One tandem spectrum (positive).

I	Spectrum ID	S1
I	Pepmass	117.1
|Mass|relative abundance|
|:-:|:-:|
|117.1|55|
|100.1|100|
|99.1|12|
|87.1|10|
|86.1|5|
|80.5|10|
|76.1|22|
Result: Best ion formula, uncertain: C5H13N2O+. The call may need more than this one scan. (p = 0.62).
Candidates for C5H12N2O [M+H]+, with the chance of each: N-monoacetylalkane-alpha,omega-diamine, CC(=O)NCCCN 19%; N-(3-aminopropyl)-N-methylformamide, CN(C=O)CCCN 4%; not listed 77%

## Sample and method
MS platform: LTQ Orbitrap Discovery (Thermo Scientific)
Run type: standard
Dataset: MetaboLights MTBLS20 - GNPS Annotation of the human adult urinary metabolome and metabolite identification using ultra high performance liquid chromatography coupled to a LTQ-Orbitrap mass spectrometer
MassIVE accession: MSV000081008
